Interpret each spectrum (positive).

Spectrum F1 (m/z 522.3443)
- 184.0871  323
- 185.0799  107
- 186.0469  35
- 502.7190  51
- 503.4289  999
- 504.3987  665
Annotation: The ion is C26H51NO7P+. What was isolated is the M+2 isotope of that ion. Observed at 412 s.

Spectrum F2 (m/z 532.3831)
- 121.0645  313 [C8H9O+]
- 133.0858  999
- 147.0802  127 [C10H11O+]
- 165.0907  508 [C10H13O2+]
- 177.1119  295
- 209.1169  261 [C12H17O3+]
- 233.1896  432 [C16H25O+ from *CCOc1ccc(C(C)(C)CC(C)(C)C)cc1]
- 277.2156  864 [C18H29O2+ from *CCOCCOc1ccc(C(C)(C)CC(C)(C)C)cc1]
- 403.2318  345 [C20H35O8+ from *c1ccc(OCCOCCOCCOCCOCCOCCOCCO)cc1]
- 515.3569  130 [C28H51O8+ (loss of NH3)]
Annotation: [M+NH4]+ of C28H50O8, probably CC(C)(C)CC(C)(C)c1ccc(OCCOCCOCCOCCOCCOCCOCCO)cc1. Likely class: Benzene and substituted derivatives. Observed at 359 s.
Ranked candidates for C28H50O8 [M+NH4]+: CC(C)(C)CC(C)(C)c1ccc(OCCOCCOCCOCCOCCOCCOCCO)cc1 (0.74) | something else (0.26)

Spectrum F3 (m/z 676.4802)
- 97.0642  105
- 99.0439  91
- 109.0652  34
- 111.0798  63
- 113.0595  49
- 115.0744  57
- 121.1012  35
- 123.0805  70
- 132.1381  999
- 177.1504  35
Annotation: Fragments with one fitting formula: 132.1381 C7H18NO+, 123.0805 C8H11O+, 99.0439 C5H7O2+. Observed at 371 s.

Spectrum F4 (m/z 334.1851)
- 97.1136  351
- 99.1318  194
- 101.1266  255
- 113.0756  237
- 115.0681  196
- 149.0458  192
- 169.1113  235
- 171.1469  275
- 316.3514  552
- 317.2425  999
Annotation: The ion is C15H28NO7+. This scan alone may not settle the call. Some main peaks are unassigned, so the spectrum may be mixed. Observed at 410 s.

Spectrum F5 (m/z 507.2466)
- 99.0436  7
- 146.9816  225 [C2H5NaO4P+]
- 176.9918  10 [C3H7NaO5P+]
- 184.0731  13
- 361.2733  36 [C23H37O3+]
- 383.2550  49 [C23H36NaO3+]
- 463.2208  42 [C23H37NaO6P+ (loss of C2H4O)]
- 507.2477  999 [C25H41NaO7P+ (precursor)]
Annotation: Ion formula probably C25H41NaO7P+. Observed at 409 s.
Ranked candidates for C25H41O7P [M+Na]+: CCCCCC=CCC=CCC=CCC=CCCCC(=O)OCC(O)COP1(=O)OCCO1 (in silico) (0.07) | CCCCCC=CCC=CCC=CCC=CCCCC(=O)OC(CO)COP1(=O)OCCO1 (in silico) (0.03) | something else (0.90)

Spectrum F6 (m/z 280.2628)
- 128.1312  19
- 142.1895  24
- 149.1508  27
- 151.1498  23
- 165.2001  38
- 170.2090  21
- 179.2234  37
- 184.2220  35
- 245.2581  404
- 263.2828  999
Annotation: The ion is C18H34NO+. This scan alone may not settle the call. Some main peaks are unassigned, so the spectrum may be mixed. Observed at 363 s.

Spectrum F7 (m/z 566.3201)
- 104.1068  29
- 146.9817  603 [C2H5NaO4P+]
- 203.1793  15
- 361.2734  174 [C23H37O3+]
- 383.2553  267
- 507.2475  999 [C25H41NaO7P+ (loss of C3H9N)]
- 566.3214  200 [C28H50NNaO7P+ (precursor)]
Annotation: Probably LPC 20:4, C28H50NO7P, as [M+Na]+. Observed at 394 s.

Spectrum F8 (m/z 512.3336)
- 104.1066  769 [C5H14NO+]
- 124.9995  20
- 133.0855  16
- 184.0729  999 [C5H15NO4P+]
- 258.1095  46 [C8H21NO6P+]
- 329.2675  27
- 494.3232  122 [C24H49NO7P+ (loss of H2O)]
- 512.3331  507 [C24H51NO8P+ (precursor)]
Annotation: Tentatively the lipid LPC 16:0;O (C24H50NO8P, [M+H]+). Observed at 402 s.

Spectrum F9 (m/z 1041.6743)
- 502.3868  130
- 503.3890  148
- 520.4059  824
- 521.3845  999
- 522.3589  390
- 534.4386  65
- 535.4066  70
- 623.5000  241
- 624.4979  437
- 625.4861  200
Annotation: Ion formula probably C52H101N2O14P2+. What was isolated is the M+2 isotope of that ion. Observed at 416 s.

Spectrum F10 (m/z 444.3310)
- 121.0646  317 [C8H9O+]
- 133.0858  497
- 165.0907  502 [C10H13O2+]
- 177.1119  99
- 209.1169  238 [C12H17O3+]
- 227.1275  79 [C12H19O4+]
- 233.1896  168 [C16H25O+ from *CCOc1ccc(C(C)(C)CC(C)(C)C)cc1]
- 277.2157  301
- 315.1795  999 [C16H27O6+ from *c1ccc(OCCOCCOCCOCCOCCO)cc1]
- 427.3045  100 [C24H43O6+ (loss of NH3)]
Annotation: [M+NH4]+ of C24H42O6, probably CC(C)(C)CC(C)(C)c1ccc(OCCOCCOCCOCCOCCO)cc1. Likely class: Benzene and substituted derivatives. Observed at 370 s.
Ranked candidates for C24H42O6 [M+NH4]+: CC(C)(C)CC(C)(C)c1ccc(OCCOCCOCCOCCOCCO)cc1 (0.71) | CCCCCC(C)(C)c1ccc(OCCOCCOCCOCCOCCO)cc1 (0.04) | something else (0.25)

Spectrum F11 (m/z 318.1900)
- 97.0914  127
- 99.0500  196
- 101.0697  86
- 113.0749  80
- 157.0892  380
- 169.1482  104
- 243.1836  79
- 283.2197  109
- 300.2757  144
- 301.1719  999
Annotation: The ion is C15H28NO6+. This scan alone may not settle the call. Some main peaks are unassigned, so the spectrum may be mixed. Observed at 434 s.

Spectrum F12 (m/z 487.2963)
- 263.0454  11
- 319.1089  185 [C17H20O4P+]
- 375.1712  999 [C21H28O4P+]
- 431.2340  141 [C25H36O4P+ (loss of C4H8)]
Annotation: Tentatively CC(C)(C)c1cc2c(c(C(C)(C)C)c1)OP(=O)(O)Oc1c(cc(C(C)(C)C)cc1C(C)(C)C)C2 (C29H43O4P, [M+H]+). Observed at 365 s.
Ranked candidates for C29H43O4P [M+H]+: CC(C)(C)c1cc2c(c(C(C)(C)C)c1)OP(=O)(O)Oc1c(cc(C(C)(C)C)cc1C(C)(C)C)C2 (0.54) | CC(C)(C)c1ccc2c(C(C)(C)C)c1Cc1c(C(C)(C)C)ccc(c1C(C)(C)C)OP(=O)(O)O2 (0.04) | COP1(=O)Oc2c(cc(C(C)(C)C)cc2C(C)(C)C)-c2cc(C(C)(C)C)cc(C(C)(C)C)c2O1 (0.04) | CC(C)(C)c1cc2c(c(C(C)(C)C)c1)Cc1c(cc(C(C)(C)C)cc1C(C)(C)C)OP(=O)(O)O2 (0.04) | something else (0.34)

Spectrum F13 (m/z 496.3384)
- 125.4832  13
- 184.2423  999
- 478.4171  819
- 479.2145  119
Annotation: Ion formula probably C24H51NO7P+. Some main peaks are unassigned, so the spectrum may be mixed. Observed at 433 s.

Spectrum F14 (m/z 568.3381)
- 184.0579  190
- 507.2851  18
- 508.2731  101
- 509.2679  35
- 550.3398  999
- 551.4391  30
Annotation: Ion formula probably C30H51NO7P+. This scan alone may not settle the call. Some main peaks are unassigned, so the spectrum may be mixed. Observed at 402 s.

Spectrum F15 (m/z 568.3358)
- 104.1066  403 [C5H14NO+]
- 146.9815  51 [C2H5NaO4P+]
- 363.2885  20
- 385.2707  12
- 509.2624  999 [C25H43NaO7P+ (loss of C3H9N)]
- 568.3363  136 [C28H52NNaO7P+ (precursor)]
Annotation: C28H52NNaO7P+; most likely C28H52NO7P as [M+Na]+. No structure assigned. Likely class: Glycerophospholipids. Observed at 440 s.

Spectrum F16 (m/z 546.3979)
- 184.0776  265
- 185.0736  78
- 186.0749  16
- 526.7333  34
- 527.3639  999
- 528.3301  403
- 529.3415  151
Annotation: The ion is C29H56NO8+. This scan alone may not settle the call. Some main peaks are unassigned, so the spectrum may be mixed. Observed at 404 s.

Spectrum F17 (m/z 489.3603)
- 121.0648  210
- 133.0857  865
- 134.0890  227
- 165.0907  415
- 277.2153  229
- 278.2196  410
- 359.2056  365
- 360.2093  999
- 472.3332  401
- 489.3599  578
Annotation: The ion is C26H50NO7+. What was isolated is the M+1 isotope of that ion. Observed at 368 s.

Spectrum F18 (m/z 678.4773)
- 121.0644  172 [C8H9O+]
- 131.0700  88 [C6H11O3+]
- 133.0857  999 [C6H13O3+]
- 147.0801  138 [C10H11O+]
- 165.0907  231 [C10H13O2+]
- 177.1117  238 [C8H17O4+]
- 209.1166  95 [C12H17O3+]
- 247.2052  567 [C17H27O+]
- 273.2208  82 [C19H29O+]
- 291.2311  826 [C19H31O2+]
Annotation: [M+NH4]+ of C35H64O11; a weak lead is CCCCCCCCCc1ccc(OCCOCCOCCOCCOCCOCCOCCOCCOCCOCCO)cc1 or something close to it. Likely class: Phenol ethers. Observed at 387 s.
Ranked candidates for C35H64O11 [M+NH4]+: CCCCCCCCCc1ccc(OCCOCCOCCOCCOCCOCCOCCOCCOCCOCCO)cc1 (0.34) | CC(C)CC(C)CC(C)c1ccc(OCCOCCOCCOCCOCCOCCOCCOCCOCCOCCO)cc1 (0.06) | CCC(C)CCC(CC)c1ccc(OCCOCCOCCOCCOCCOCCOCCOCCOCCOCCO)cc1 (0.06) | CCCCCCC(C)(C)c1ccc(OCCOCCOCCOCCOCCOCCOCCOCCOCCOCCO)cc1 (0.04) | CC(C)CCCCCCc1ccc(OCCOCCOCCOCCOCCOCCOCCOCCOCCOCCO)cc1 (0.03) | something else (0.47)

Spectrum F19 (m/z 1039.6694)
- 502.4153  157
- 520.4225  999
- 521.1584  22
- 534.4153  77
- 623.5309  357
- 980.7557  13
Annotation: Ion formula probably C52H101N2O14P2+. This scan alone may not settle the call. Some main peaks are unassigned, so the spectrum may be mixed. Observed at 413 s.

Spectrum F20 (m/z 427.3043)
- 121.0645  999 [C8H9O+]
- 133.0857  877
- 147.0801  195 [C10H11O+]
- 165.0907  982 [C10H13O2+]
- 177.1118  136
- 209.1168  331 [C12H17O3+]
- 233.1894  450 [C16H25O+]
- 271.1533  78 [C14H23O5+]
- 277.2155  520 [C18H29O2+]
- 315.1793  490 [C16H27O6+]
Annotation: Tentatively CC(C)(C)CC(C)(C)c1ccc(OCCOCCOCCOCCOCCO)cc1 (C24H42O6, [M+H]+). Observed at 374 s.
Ranked candidates for C24H42O6 [M+H]+: CC(C)(C)CC(C)(C)c1ccc(OCCOCCOCCOCCOCCO)cc1 (0.69) | CCCCCC(C)(C)c1ccc(OCCOCCOCCOCCOCCO)cc1 (0.04) | something else (0.27)

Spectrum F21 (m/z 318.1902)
- 97.0701  144
- 99.0556  196
- 101.0669  91
- 113.1048  84
- 157.0361  334 [C6H7NO4+•]
- 169.1256  90
- 243.0986  88
- 283.1210  124
- 300.2657  131
- 301.1867  999
Annotation: The ion is C15H28NO6+. This scan alone may not settle the call. Observed at 378 s.

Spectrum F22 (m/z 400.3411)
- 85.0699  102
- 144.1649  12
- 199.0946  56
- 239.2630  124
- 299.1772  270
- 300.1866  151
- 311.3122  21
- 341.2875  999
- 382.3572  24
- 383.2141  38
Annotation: The ion is C23H46NO4+. Some main peaks are unassigned, so the spectrum may be mixed. Observed at 437 s.

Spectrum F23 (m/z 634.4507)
- 121.0647  228 [C8H9O+]
- 133.0859  999 [C6H13O3+]
- 147.0804  134 [C10H11O+]
- 149.0960  65 [C10H13O+]
- 165.0909  268 [C10H13O2+]
- 177.1121  259 [C8H17O4+]
- 209.1171  116 [C12H17O3+]
- 247.2055  556 [C17H27O+]
- 273.2210  78 [C19H29O+]
- 291.2315  885 [C19H31O2+]
Annotation: Tentatively Nonoxynol-9, CCCCCCCCCc1ccc(OCCOCCOCCOCCOCCOCCOCCOCCOCCO)cc1 (C33H60O10, [M+NH4]+). Likely class: Phenol ethers. Observed at 391 s.
Ranked candidates for C33H60O10 [M+NH4]+: Nonoxynol-9, CCCCCCCCCc1ccc(OCCOCCOCCOCCOCCOCCOCCOCCOCCO)cc1 (0.52) | CCC(C)CCC(CC)c1ccc(OCCOCCOCCOCCOCCOCCOCCOCCOCCO)cc1 (0.07) | CCC(C)CC(C)(CC)c1ccc(OCCOCCOCCOCCOCCOCCOCCOCCOCCO)cc1 (0.06) | CCCCCCC(C)(C)c1ccc(OCCOCCOCCOCCOCCOCCOCCOCCOCCO)cc1 (0.05) | something else (0.30)

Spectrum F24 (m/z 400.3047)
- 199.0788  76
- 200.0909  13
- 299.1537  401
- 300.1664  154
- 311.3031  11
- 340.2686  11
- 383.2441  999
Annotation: Ion formula probably C22H42NO5+. This scan alone may not settle the call. Some main peaks are unassigned, so the spectrum may be mixed. Observed at 378 s.

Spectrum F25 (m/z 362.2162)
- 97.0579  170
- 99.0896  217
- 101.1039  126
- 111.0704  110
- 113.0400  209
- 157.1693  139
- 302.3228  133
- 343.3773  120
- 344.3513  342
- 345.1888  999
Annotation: The ion is C17H32NO7+. This scan alone may not settle the call. Observed at 430 s.

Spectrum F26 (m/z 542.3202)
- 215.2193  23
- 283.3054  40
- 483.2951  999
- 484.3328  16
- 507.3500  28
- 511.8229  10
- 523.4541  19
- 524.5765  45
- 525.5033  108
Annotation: The ion is C26H50NNaO7P+. This scan alone may not settle the call. Some main peaks are unassigned, so the spectrum may be mixed. Observed at 423 s.

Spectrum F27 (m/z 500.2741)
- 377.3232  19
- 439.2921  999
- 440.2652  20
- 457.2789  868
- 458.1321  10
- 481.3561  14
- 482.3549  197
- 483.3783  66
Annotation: The ion is C23H44NNaO7P+. This scan alone may not settle the call. Observed at 426 s.

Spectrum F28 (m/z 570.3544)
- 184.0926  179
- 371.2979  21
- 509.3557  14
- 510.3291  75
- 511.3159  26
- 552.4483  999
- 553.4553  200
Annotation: The ion is C30H53NO7P+. This scan alone may not settle the call. Some main peaks are unassigned, so the spectrum may be mixed. Observed at 440 s.

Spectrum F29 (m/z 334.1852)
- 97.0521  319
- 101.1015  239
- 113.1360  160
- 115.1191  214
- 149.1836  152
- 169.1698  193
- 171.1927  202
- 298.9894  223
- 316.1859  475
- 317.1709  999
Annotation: The ion is C15H28NO7+. This scan alone may not settle the call. Some main peaks are unassigned, so the spectrum may be mixed. Observed at 382 s.

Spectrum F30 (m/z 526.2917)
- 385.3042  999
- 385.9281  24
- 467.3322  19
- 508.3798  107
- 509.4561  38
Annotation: The ion is C27H45NO7P+. This scan alone may not settle the call. Observed at 397 s.

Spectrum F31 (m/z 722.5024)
- 121.0646  114 [C8H9O+]
- 131.0701  115 [C6H11O3+]
- 133.0857  999 [C6H13O3+]
- 147.0802  97 [C10H11O+]
- 165.0907  175 [C10H13O2+]
- 177.1119  306 [C8H17O4+]
- 247.2053  412 [C17H27O+]
- 273.2208  96 [C19H29O+]
- 291.2313  778 [C19H31O2+]
- 335.2575  85 [C21H35O3+]
Annotation: [M+NH4]+ of C37H68O12; a weak lead is CCCCCCCCCc1ccc(OCCOCCOCCOCCOCCOCCOCCOCCOCCOCCOCCO)cc1 or something close to it. Likely class: Phenol ethers. Observed at 384 s.
Ranked candidates for C37H68O12 [M+NH4]+: CCCCCCCCCc1ccc(OCCOCCOCCOCCOCCOCCOCCOCCOCCOCCOCCO)cc1 (0.39) | CCCCCCC(C)(C)c1ccc(OCCOCCOCCOCCOCCOCCOCCOCCOCCOCCOCCO)cc1 (0.05) | CCC(C)CCC(CC)c1ccc(OCCOCCOCCOCCOCCOCCOCCOCCOCCOCCOCCO)cc1 (0.05) | CCCCCC(C)(CC)c1ccc(OCCOCCOCCOCCOCCOCCOCCOCCOCCOCCOCCO)cc1 (0.04) | something else (0.47)

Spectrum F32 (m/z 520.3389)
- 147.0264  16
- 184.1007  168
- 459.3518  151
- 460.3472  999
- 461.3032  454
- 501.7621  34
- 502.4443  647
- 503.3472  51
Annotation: The ion is C26H51NO7P+. This scan alone may not settle the call. Some main peaks are unassigned, so the spectrum may be mixed. Observed at 438 s.

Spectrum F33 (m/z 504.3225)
- 97.0642  52 [C6H9O+]
- 99.0437  51
- 113.0592  59
- 123.0802  45 [C8H11O+]
- 165.0906  58
- 277.2155  44
- 319.1091  73 [C17H20O4P+]
- 375.1711  999 [C21H28O4P+]
- 431.2337  581 [C25H36O4P+ (loss of C4H11N)]
- 487.2961  168 [C29H44O4P+ (loss of NH3)]
Annotation: Ion formula probably C29H47NO4P+. Observed at 354 s.
Ranked candidates for C29H43O4P [M+NH4]+: CC(C)(C)c1cc2c(c(C(C)(C)C)c1)OP(=O)(O)Oc1c(cc(C(C)(C)C)cc1C(C)(C)C)C2 (0.47) | something else (0.53)

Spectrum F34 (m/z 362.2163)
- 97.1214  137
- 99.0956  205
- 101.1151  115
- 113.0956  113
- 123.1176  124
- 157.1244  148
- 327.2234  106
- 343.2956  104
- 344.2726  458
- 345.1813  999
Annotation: The ion is C17H32NO7+. This scan alone may not settle the call. Observed at 395 s.

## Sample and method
Instrument: LTQ Velos ETD
Run type: pooled QC
Method: LC-MS/MS lipidomics positive mode
Study: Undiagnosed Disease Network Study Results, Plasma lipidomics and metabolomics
